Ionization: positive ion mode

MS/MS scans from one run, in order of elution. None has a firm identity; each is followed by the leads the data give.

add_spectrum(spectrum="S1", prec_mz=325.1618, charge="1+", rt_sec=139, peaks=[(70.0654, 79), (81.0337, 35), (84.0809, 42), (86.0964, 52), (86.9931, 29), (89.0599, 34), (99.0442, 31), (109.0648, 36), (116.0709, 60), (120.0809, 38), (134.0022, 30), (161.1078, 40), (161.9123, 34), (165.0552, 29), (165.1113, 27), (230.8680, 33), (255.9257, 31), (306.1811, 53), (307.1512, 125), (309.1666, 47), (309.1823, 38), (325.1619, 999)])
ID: Neutral losses: H2O to 307.1512. Low-mass fragments fit 120.0809 C8H10N+, 116.0709 C5H10NO2+, 109.0648 C7H9O+, 99.0442 C5H7O2+, 89.0599 C4H9O2+, 86.0964 C5H12N+, 84.0809 C5H10N+, 81.0337 C5H5O+, 70.0654 C4H8N+.

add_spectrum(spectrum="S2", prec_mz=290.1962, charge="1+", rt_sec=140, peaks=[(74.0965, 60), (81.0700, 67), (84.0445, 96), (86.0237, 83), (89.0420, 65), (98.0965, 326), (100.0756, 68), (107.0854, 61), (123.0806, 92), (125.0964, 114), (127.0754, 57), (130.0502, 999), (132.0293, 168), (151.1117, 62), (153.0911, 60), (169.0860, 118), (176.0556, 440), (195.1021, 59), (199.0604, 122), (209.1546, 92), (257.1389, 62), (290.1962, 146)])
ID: Tentative composition C14H28NO5+. Confidence 0.56.
Peaks: 74.0965 C4H12N+; 81.0700 C6H9+; 84.0445 C4H6NO+; 86.0237 C3H4NO2+; 98.0965 C6H12N+; 100.0756 C5H10NO+; 107.0854 C8H11+; 123.0806 C8H11O+; 125.0964 C8H13O+; 127.0754 C7H11O2+; 130.0502 C5H8NO3+; 132.0293 C4H6NO4+; 151.1117 C10H15O+; 153.0911 C9H13O2+; 176.0556 C6H10NO5+; 195.1021 C11H15O3+ loss of C3H13NO2; 209.1546 C13H21O2+ loss of CH7NO3; 290.1962 precursor

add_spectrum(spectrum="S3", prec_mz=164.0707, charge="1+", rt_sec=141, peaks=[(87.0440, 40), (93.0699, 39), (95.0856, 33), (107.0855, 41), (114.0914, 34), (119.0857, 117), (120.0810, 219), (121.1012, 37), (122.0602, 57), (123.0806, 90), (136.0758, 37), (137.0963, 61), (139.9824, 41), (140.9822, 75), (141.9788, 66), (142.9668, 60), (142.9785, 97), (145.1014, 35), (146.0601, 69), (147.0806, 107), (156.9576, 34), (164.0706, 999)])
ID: Ion C9H10NO2+, likely [M+H]+ of C9H9NO2; structure open.

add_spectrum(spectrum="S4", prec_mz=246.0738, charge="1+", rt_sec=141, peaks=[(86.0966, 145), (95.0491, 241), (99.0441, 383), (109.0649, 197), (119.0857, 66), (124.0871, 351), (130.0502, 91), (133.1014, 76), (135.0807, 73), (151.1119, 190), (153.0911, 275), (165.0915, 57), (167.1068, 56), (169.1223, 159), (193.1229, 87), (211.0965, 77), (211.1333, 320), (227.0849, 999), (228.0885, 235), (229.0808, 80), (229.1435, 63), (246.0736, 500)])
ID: The ion is C11H13NNaO4+. Another ion of the same compound would help confirm this.

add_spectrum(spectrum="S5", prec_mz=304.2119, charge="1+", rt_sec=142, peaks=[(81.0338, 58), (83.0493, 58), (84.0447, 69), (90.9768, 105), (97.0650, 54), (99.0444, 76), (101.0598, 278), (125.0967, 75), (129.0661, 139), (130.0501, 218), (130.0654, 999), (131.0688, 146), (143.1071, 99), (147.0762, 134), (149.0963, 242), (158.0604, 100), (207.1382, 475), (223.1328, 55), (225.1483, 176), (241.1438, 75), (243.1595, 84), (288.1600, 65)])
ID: Tentative composition C15H30NO5+. Confidence 0.59.
Peaks: 81.0338 C5H5O+; 83.0493 C5H7O+; 84.0447 C4H6NO+; 97.0650 C6H9O+; 99.0444 C5H7O2+; 101.0598 C5H9O2+; 125.0967 C8H13O+; 130.0501 C5H8NO3+; 130.0654 C9H8N+; 143.1071 C8H15O2+; 149.0963 C10H13O+; 207.1382 C13H19O2+ loss of C2H11NO3; 223.1328 C13H19O3+ loss of C2H11NO2; 225.1483 C13H21O3+ loss of C2H9NO2; 241.1438 C13H21O4+ loss of C2H9NO; 243.1595 C13H23O4+ loss of C2H7NO

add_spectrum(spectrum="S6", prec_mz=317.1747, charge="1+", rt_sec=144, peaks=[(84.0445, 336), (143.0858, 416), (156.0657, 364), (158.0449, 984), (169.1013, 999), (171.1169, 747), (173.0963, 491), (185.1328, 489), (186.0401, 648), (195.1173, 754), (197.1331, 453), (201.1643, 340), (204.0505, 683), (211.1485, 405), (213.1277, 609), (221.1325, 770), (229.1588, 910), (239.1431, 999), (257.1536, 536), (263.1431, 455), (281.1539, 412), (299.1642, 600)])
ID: Ion C19H25O4+, likely [M+H]+ of C19H24O4; structure open. Confidence 0.71.
Structure candidates for C19H24O4 [M+H]+, most likely first: Cc1ccc2c(c1C=CC1CC(O)CC(=O)O1)C(O)CC(C)C2 (in silico), p=0.08; Cc1ccc2c(c1)C=CC(CO)C2CCC1CC(O)CC(=O)O1, p=0.07; something else, p=0.85
Peaks: 143.0858 C11H11+; 169.1013 C13H13+; 171.1169 C13H15+; 173.0963 C12H13O+; 185.1328 C14H17+; 195.1173 C15H15+; 197.1331 C15H17+; 201.1643 C15H21+; 211.1485 C16H19+; 213.1277 C15H17O+; 221.1325 C17H17+ loss of C2H8O4; 229.1588 C16H21O+ loss of C3H4O3; 239.1431 C17H19O+ loss of C2H6O3; 257.1536 C17H21O2+ loss of C2H4O2; 263.1431 C19H19O+ loss of 3 H2O; 281.1539 C19H21O2+ loss of 2 H2O; 299.1642 C19H23O3+ loss of H2O

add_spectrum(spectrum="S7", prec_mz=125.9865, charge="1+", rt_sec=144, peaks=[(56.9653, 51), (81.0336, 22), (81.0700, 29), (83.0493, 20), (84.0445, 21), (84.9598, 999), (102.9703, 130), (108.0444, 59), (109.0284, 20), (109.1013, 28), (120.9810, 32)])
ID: Probably not a sample metabolite as such: calcium adduct ion, CaC3H4NO2+. Confidence 0.65.

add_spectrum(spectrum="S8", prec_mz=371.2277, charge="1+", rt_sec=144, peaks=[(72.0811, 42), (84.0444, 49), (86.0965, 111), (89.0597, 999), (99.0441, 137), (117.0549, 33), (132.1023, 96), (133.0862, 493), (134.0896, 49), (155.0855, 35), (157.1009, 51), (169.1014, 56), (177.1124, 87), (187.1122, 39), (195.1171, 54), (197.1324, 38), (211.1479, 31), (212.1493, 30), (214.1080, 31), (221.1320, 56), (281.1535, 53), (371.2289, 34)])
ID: Low-mass fragments fit 169.1014 C13H13+, 157.1009 C12H13+, 133.0862 C6H13O3+, 132.1023 C6H14NO2+, 99.0441 C5H7O2+, 89.0597 C4H9O2+, 86.0965 C5H12N+.
